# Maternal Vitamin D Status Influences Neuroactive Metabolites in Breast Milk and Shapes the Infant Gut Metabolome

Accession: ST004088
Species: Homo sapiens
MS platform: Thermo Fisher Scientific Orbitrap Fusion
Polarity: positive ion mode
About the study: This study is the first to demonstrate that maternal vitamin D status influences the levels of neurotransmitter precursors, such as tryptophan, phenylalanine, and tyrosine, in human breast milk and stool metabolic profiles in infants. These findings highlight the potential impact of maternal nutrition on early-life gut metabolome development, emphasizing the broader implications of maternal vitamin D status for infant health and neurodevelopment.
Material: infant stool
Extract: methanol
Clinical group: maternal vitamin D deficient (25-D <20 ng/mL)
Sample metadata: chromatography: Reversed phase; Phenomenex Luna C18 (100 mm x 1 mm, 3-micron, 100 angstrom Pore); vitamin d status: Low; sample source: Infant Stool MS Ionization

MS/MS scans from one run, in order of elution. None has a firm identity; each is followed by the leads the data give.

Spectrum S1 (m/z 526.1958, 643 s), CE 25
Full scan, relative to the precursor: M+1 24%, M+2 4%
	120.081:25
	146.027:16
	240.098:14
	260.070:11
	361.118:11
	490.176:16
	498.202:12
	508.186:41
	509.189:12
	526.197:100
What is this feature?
Neutral losses: H2O to 508.186, CO to 498.202, 2 H2O to 490.176. Low-mass fragments fit 120.081 C8H10N+. Commonly read as 120.081 (phenylalanine immonium), though other structures fit.

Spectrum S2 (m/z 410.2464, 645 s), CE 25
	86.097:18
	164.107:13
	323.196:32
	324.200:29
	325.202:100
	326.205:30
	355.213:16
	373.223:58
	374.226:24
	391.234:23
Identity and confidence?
Low-mass fragments fit 164.107 C10H14NO+, 86.097 C5H12N+. Commonly read as 86.097 (leucine or isoleucine immonium), though other structures fit. The spectrum may be mixed.

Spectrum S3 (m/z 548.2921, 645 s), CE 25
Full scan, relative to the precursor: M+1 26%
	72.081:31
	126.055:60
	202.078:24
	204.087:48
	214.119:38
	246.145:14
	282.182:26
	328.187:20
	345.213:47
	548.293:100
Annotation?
Ion formula probably C23H42N5O10+.
Annotated peaks: 548.293 C23H42N5O10+ (precursor); 345.213 C15H29N4O5+; 328.187 C15H26N3O5+; 282.182 C14H24N3O3+; 246.145 C10H20N3O4+; 214.119 C9H16N3O3+; 204.087 C8H14NO5+; 126.055 C6H8NO2+; 72.081 C4H10N+

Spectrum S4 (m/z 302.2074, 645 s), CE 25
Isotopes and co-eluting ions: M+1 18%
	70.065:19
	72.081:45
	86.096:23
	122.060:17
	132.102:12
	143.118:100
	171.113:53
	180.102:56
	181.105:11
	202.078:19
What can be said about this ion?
C14H28N3O4+; most likely C14H27N3O4 as [M+H]+. No structure assigned. This spectrum alone may not be enough to confirm it.
Annotated peaks: 171.113 C8H15N2O2+; 143.118 C7H15N2O+; 132.102 C6H14NO2+; 122.060 C7H8NO+; 86.096 C5H12N+; 72.081 C4H10N+; 70.065 C4H8N+

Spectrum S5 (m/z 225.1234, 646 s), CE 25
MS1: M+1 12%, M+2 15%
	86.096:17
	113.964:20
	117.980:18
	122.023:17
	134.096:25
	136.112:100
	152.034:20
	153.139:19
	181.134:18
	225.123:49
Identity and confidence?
Ion formula probably C11H17N2O3+.
Annotated peaks: 225.123 C11H17N2O3+ (precursor); 181.134 C10H17N2O+ (loss of CO2); 153.139 C9H17N2+ (loss of C2O3); 152.034 C7H6NO3+ (loss of C4H11N); 136.112 C9H14N+ (loss of C2H3NO3); 134.096 C9H12N+ (loss of C2H5NO3); 122.023 C6H4NO2+; 86.096 C5H12N+

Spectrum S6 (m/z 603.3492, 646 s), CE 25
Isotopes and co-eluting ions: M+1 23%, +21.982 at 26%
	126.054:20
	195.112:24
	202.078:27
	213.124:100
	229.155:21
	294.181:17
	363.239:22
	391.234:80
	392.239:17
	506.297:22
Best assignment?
Low-mass fragments fit 126.054 C6H8NO2+.

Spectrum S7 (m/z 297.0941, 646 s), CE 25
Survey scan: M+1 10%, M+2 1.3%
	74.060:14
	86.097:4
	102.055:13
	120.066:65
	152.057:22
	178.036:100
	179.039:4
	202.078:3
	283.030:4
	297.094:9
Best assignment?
Low-mass fragments fit 120.066 C4H10NO3+, 102.055 C4H8NO2+, 74.060 C3H8NO+.

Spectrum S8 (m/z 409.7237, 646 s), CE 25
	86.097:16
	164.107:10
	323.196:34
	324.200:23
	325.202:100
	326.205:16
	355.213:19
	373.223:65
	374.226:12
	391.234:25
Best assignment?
Low-mass fragments fit 164.107 C10H14NO+, 86.097 C5H12N+. Commonly read as 86.097 (leucine or isoleucine immonium), though other structures fit. The spectrum may be mixed.

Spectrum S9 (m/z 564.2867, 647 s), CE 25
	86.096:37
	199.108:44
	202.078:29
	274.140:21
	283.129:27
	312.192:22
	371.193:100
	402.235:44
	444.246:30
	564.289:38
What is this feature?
Neutral losses: C6H10O5 to 402.235. Low-mass fragments fit 86.096 C5H12N+. Commonly read as 86.096 (leucine or isoleucine immonium), though other structures fit. The spectrum may be mixed.

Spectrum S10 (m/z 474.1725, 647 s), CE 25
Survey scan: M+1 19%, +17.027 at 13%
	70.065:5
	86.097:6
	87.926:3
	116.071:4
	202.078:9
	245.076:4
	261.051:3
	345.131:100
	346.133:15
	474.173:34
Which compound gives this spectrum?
Tentatively Folinic acid, Nc1nc(=O)c2c([nH]1)NCC(CNc1ccc(C(=O)NC(CCC(=O)O)C(=O)O)cc1)N2C=O (C20H23N7O7, [M+H]+).
Annotated peaks: 474.173 C20H24N7O7+ (precursor); 345.131 C15H17N6O4+; 245.076 C9H13N2O6+; 86.097 C5H12N+; 70.065 C4H8N+
Candidates for C20H23N7O7 [M+H]+, with the chance of each: Folinic acid, Nc1nc(=O)c2c([nH]1)NCC(CNc1ccc(C(=O)NC(CCC(=O)O)C(=O)O)cc1)N2C=O (0.57); CN1C(=O)c2nc(N)nc(=O)n2CC1CNc1ccc(C(=O)NC(CCC(=O)O)C(=O)O)cc1 (0.09); Nc1nc(O)c2c(n1)NC(CNc1ccc(C(=O)NC(CCC(=O)O)C(=O)O)cc1)CN2C=O (0.08); 10-Formyltetrahydrofolate, Nc1nc2c(c(=O)[nH]1)NC(CN(C=O)c1ccc(C(=O)NC(CCC(=O)O)C(=O)O)cc1)CN2 (0.07); other (0.19)

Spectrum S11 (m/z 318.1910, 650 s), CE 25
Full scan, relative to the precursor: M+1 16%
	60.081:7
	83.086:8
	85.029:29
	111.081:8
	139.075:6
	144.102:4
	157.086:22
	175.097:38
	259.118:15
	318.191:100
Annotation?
Tentatively the lipid CAR 8:1;O2 (C15H27NO6, [M+H]+).
Annotated peaks: 318.191 C15H28NO6+ (precursor); 259.118 C12H19O6+ (loss of C3H9N); 175.097 C8H15O4+; 157.086 C8H13O3+; 144.102 C7H14NO2+; 139.075 C8H11O2+; 111.081 C7H11O+; 85.029 C4H5O2+; 83.086 C6H11+; 60.081 C3H10N+

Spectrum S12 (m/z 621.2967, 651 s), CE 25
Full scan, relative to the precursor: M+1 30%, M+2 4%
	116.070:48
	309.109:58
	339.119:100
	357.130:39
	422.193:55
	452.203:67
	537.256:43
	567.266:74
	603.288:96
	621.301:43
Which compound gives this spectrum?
Neutral losses: 3 H2O to 567.266. Low-mass fragments fit 116.070 C5H10NO2+.

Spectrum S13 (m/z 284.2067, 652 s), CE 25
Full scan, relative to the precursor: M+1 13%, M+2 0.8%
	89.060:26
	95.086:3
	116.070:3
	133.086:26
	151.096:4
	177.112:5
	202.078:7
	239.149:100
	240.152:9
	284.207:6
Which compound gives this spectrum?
Tentatively 3,6,9,12,15-Pentaoxaheptadecan-1-ol, CCOCCOCCOCCOCCOCCO (C12H26O6, [M+NH4]+).
Annotated peaks: 284.207 C12H30NO6+ (precursor); 239.149 C10H23O6+ (loss of C2H7N); 133.086 C6H13O3+; 89.060 C4H9O2+
Candidates for C12H26O6 [M+NH4]+, with the chance of each: 3,6,9,12,15-Pentaoxaheptadecan-1-ol, CCOCCOCCOCCOCCOCCO (0.53); other (0.47)

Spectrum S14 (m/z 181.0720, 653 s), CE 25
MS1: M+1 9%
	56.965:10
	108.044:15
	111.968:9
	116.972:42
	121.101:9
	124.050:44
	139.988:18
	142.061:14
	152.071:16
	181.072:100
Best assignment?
Tentatively Theophylline, Cn1c(=O)c2[nH]cnc2n(C)c1=O (C7H8N4O2, [M+H]+).

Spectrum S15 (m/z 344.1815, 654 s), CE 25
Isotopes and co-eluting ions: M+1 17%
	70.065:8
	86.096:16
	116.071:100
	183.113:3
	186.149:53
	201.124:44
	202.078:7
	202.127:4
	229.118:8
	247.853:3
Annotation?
Tentatively Asp-Ile-Pro, CCC(C)C(NC(=O)C(N)CC(=O)O)C(=O)N1CCCC1C(=O)O or a related isomer (C15H25N3O6, [M+H]+).
Annotated peaks: 229.118 C10H17N2O4+; 201.124 C9H17N2O3+; 186.149 C10H20NO2+; 116.071 C5H10NO2+; 86.096 C5H12N+; 70.065 C4H8N+
Candidates for C15H25N3O6 [M+H]+, with the chance of each: Asp-Ile-Pro, CCC(C)C(NC(=O)C(N)CC(=O)O)C(=O)N1CCCC1C(=O)O (0.54); Asp-Leu-Pro, CC(C)CC(NC(=O)C(N)CC(=O)O)C(=O)N1CCCC1C(=O)O (0.05); other (0.41)
